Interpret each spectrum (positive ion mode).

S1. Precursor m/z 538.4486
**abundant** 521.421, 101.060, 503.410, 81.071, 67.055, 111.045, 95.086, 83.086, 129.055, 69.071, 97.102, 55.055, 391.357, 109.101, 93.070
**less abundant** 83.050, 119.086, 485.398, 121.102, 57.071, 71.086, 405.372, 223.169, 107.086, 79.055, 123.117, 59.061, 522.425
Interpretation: Tentative composition C32H60NO5+. This scan alone may not settle the call. (p = 0.71). tR 407 s.
Assigned peaks: 55.055 C4H7+; 57.071 C4H9+; 67.055 C5H7+; 69.071 C5H9+; 71.086 C5H11+; 79.055 C6H7+; 81.071 C6H9+; 83.050 C5H7O+; 83.086 C6H11+; 93.070 C7H9+; 95.086 C7H11+; 97.102 C7H13+; 101.060 C5H9O2+; 107.086 C8H11+; 109.101 C8H13+; 111.045 C6H7O2+; 119.086 C9H11+; 121.102 C9H13+; 123.117 C9H15+; 129.055 C6H9O3+; 223.169 C14H23O2+; 391.357 C26H47O2+; 405.372 C27H49O2+; 485.398 C32H53O3+ loss of 2 H2O + NH3; 503.410 C32H55O4+ loss of H2O + NH3; 521.421 C32H57O5+ loss of NH3

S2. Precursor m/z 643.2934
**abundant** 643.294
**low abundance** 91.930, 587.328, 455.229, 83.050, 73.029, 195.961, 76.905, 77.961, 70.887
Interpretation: Tentative composition C33H50NaO7P2+. Another ion of the same compound would help confirm this. tR 400 s.

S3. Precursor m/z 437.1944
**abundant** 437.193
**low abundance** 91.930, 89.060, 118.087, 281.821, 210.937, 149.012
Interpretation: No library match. No confident formula. Small ions: 118.087 C5H12NO2+, 89.060 C4H9O2+. Possible markers: 89.060 (polyethylene glycol unit). tR 400 s.

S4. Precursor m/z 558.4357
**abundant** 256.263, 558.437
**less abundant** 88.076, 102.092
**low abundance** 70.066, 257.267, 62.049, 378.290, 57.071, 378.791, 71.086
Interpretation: The ion is C31H60NO7+. Likely class: Glycerolipids. This scan alone may not settle the call. (p = 0.96). tR 408 s.
Assigned peaks: 256.263 C16H34NO+; 558.437 C31H60NO7+ (precursor)

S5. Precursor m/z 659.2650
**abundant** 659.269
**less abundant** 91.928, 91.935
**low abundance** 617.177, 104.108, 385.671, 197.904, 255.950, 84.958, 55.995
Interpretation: Tentative composition C33H50KO7P2+. Another ion of the same compound would help confirm this. tR 406 s.

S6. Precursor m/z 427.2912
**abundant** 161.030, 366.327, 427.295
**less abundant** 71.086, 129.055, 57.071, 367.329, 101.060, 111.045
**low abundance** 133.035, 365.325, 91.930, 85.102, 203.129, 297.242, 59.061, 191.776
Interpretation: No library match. No confident formula. Small ions: 85.102 C6H13+, 71.086 C5H11+, 59.061 C2H7N2+, 57.071 C4H9+. tR 403 s.

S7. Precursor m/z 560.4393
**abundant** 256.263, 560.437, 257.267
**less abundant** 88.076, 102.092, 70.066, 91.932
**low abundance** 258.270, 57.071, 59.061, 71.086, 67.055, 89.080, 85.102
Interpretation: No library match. No confident formula. Small ions: 88.076 C4H10NO+, 70.066 C4H8N+, 57.071 C4H9+. tR 407 s.

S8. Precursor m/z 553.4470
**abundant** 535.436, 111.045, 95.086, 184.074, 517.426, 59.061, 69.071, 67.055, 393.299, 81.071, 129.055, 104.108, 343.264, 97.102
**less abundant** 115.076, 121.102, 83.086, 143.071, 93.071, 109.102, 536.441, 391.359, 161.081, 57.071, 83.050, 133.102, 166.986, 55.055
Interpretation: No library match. Candidate ion formulas, none certain: C29H57N6O4+ 0.10. Precursor loses H2O to 535.436, 2 H2O to 517.426. Small ions: 133.102 C10H13+, 121.102 C9H13+, 109.102 C8H13+, 104.108 C5H14NO+, 97.102 C7H13+, 95.086 C7H11+, 93.071 C7H9+, 83.086 C6H11+, 81.071 C6H9+, 69.071 C5H9+, 67.055 C5H7+, 59.061 C2H7N2+, 57.071 C4H9+, 55.055 C4H7+. Possible markers: 104.108 (choline). tR 401 s.

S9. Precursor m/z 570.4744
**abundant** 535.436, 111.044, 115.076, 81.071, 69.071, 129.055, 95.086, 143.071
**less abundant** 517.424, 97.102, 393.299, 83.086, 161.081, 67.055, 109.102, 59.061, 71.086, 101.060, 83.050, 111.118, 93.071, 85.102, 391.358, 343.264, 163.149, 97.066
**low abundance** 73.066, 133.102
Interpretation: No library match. Candidate ion formulas, none certain: C33H64NO6+ 0.84. The first would be C33H60O6 as [M+NH4]+. Assuming C33H64NO6+: peaks explained: 535.436 C33H59O5+, 517.424 C33H57O4+, 391.358 C26H47O2+, 163.149 C12H19+, 161.081 C7H13O4+, 143.071 C7H11O3+, 133.102 C10H13+, 129.055 C6H9O3+, 115.076 C6H11O2+, 111.118 C8H15+, 111.044 C6H7O2+, 109.102 C8H13+, 101.060 C5H9O2+, 97.102 C7H13+, 97.066 C6H9O+, 95.086 C7H11+, 93.071 C7H9+, 85.102 C6H13+, 83.086 C6H11+, 83.050 C5H7O+, 81.071 C6H9+, 73.066 C4H9O+, 71.086 C5H11+, 69.071 C5H9+, 67.055 C5H7+. Precursor loses H2O + NH3 to 535.436. tR 404 s.

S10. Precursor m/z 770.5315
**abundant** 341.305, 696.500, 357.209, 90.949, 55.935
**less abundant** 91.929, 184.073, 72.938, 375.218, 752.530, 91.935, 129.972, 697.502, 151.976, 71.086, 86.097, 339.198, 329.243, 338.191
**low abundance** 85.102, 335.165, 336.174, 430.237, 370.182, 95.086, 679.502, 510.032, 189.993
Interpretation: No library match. No confident formula. Small ions: 95.086 C7H11+, 86.097 C5H12N+, 85.102 C6H13+, 71.086 C5H11+. tR 397 s.

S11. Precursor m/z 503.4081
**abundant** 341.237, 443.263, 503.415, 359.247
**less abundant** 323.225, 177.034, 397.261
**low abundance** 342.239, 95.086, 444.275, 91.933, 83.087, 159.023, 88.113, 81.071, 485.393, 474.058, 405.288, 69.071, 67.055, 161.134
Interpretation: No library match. No confident formula. Small ions: 95.086 C7H11+, 83.087 C6H11+. tR 403 s.

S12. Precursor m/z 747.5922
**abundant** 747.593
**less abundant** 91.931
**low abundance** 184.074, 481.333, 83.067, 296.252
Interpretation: Tentative composition C42H84O8P+. This scan alone may not settle the call. tR 394 s.

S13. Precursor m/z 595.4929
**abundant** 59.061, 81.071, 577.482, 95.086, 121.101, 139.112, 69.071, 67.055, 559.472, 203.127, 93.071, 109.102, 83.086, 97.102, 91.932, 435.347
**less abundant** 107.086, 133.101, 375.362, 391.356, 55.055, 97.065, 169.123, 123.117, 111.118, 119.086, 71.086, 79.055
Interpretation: Tentative composition C36H67O6+. (p = 0.88). tR 394 s.
Assigned peaks: 55.055 C4H7+; 67.055 C5H7+; 69.071 C5H9+; 71.086 C5H11+; 79.055 C6H7+; 81.071 C6H9+; 83.086 C6H11+; 93.071 C7H9+; 95.086 C7H11+; 97.065 C6H9O+; 97.102 C7H13+; 107.086 C8H11+; 109.102 C8H13+; 111.118 C8H15+; 119.086 C9H11+; 121.101 C9H13+; 123.117 C9H15+; 133.101 C10H13+; 139.112 C9H15O+; 169.123 C10H17O2+; 203.127 C10H19O4+; 375.362 C26H47O+; 391.356 C26H47O2+; 435.347 C27H47O4+; 559.472 C36H63O4+ loss of 2 H2O; 577.482 C36H65O5+ loss of H2O

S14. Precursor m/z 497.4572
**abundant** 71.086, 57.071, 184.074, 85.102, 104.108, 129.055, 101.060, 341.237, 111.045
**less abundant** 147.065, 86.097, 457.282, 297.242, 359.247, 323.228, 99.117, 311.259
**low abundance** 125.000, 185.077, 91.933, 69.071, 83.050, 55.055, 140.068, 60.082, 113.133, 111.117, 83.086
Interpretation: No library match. No confident formula. Small ions: 104.108 C5H14NO+, 99.117 C7H15+, 86.097 C5H12N+, 85.102 C6H13+, 71.086 C5H11+, 69.071 C5H9+, 60.082 C3H10N+, 57.071 C4H9+, 55.055 C4H7+. Possible markers: 104.108 (choline). tR 399 s.

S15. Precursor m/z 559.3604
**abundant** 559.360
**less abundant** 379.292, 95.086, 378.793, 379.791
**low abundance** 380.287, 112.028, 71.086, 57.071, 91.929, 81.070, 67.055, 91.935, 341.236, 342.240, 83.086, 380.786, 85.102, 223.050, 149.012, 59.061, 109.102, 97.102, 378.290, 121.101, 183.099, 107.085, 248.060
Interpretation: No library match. No confident formula. Small ions: 109.102 C8H13+, 97.102 C7H13+, 95.086 C7H11+, 85.102 C6H13+, 83.086 C6H11+, 81.070 C6H9+, 71.086 C5H11+, 67.055 C5H7+, 59.061 C2H7N2+, 57.071 C4H9+. tR 395 s.

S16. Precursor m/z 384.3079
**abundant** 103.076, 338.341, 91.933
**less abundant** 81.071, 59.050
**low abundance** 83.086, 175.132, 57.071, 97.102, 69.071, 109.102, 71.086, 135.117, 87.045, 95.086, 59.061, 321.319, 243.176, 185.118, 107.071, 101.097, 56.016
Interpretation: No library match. No confident formula. Small ions: 109.102 C8H13+, 97.102 C7H13+, 83.086 C6H11+, 81.071 C6H9+, 69.071 C5H9+, 59.050 C3H7O+, 57.071 C4H9+. tR 402 s.

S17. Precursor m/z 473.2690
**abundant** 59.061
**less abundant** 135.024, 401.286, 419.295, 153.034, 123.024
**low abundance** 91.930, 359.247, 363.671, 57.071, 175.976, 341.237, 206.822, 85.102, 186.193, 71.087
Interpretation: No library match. Candidate ion formulas, none certain: C27H38KN4O+ 0.69. The first would be C27H38N4O as [M+K]+. Small ions: 59.061 C2H7N2+. tR 400 s.

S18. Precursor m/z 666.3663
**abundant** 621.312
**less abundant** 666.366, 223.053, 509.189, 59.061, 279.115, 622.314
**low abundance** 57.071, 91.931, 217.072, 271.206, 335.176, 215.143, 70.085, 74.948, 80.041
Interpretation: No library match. No confident formula. Precursor loses C2H7N to 621.312. Small ions: 59.061 C2H7N2+, 57.071 C4H9+. tR 409 s.

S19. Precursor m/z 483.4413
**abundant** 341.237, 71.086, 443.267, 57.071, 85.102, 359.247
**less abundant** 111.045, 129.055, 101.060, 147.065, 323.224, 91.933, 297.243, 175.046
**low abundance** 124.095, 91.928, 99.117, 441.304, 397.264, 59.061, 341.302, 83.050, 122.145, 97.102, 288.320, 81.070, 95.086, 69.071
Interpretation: Ion C30H59O4+, likely [M+H]+ of C30H58O4; structure open. (p = 0.97). tR 399 s.
Assigned peaks: 57.071 C4H9+; 71.086 C5H11+; 85.102 C6H13+; 99.117 C7H15+; 101.060 C5H9O2+; 111.045 C6H7O2+; 129.055 C6H9O3+; 147.065 C6H11O4+; 297.243 C18H33O3+
Candidates for C30H58O4 [M+H]+, with the chance of each: 17% bis(10-methylundecyl) hexanedioate, CC(C)CCCCCCCCCOC(=O)CCCCC(=O)OCCCCCCCCCC(C)C; 15% didodecyl hexanedioate, CCCCCCCCCCCCOC(=O)CCCCC(=O)OCCCCCCCCCCCC; 5% bis(2-ethyldecyl) hexanedioate, CCCCCCCCC(CC)COC(=O)CCCCC(=O)OCC(CC)CCCCCCCC; 4% bis(2-butyloctyl) hexanedioate, CCCCCCC(CCCC)COC(=O)CCCCC(=O)OCC(CCCC)CCCCCC; 59% something else

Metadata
Source: Homo sapiens
Acquired on: Q-Exactive
Preparation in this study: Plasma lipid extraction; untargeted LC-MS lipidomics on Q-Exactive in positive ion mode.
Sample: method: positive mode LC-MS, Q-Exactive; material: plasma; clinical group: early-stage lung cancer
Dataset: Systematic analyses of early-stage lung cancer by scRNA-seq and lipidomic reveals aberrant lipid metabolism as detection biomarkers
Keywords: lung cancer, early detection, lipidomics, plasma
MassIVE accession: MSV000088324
